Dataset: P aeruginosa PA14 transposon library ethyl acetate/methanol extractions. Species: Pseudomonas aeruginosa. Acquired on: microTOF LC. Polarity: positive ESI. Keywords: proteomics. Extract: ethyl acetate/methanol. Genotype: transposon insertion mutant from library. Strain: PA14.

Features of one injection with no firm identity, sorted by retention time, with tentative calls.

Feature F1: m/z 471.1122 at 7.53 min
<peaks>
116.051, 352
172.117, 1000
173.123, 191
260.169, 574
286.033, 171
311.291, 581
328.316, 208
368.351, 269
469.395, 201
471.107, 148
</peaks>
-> Tentative composition C26H16N4NaO4+. Another ion of the same compound would help confirm this. Some main peaks are unassigned, so the spectrum may be mixed.

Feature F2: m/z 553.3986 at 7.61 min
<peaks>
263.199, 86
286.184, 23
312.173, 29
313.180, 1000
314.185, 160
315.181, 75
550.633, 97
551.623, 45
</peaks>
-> Tentative composition C30H58NaO5S+. Estimated probability 0.71.
Candidates for C30H58O5S [M+Na]+, with the chance of each: 0.37 Didodecyl 3,3'-sulphinylbispropionate, CCCCCCCCCCCCOC(=O)CC[S+]([O-])CCC(=O)OCCCCCCCCCCCC; 0.63 other

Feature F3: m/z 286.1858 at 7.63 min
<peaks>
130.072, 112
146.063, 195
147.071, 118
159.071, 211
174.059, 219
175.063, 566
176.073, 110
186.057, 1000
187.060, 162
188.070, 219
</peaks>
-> Probably not a sample metabolite as such: calcium adduct ion, CaC17H28N+. This scan alone may not settle the call. Estimated probability 0.52.
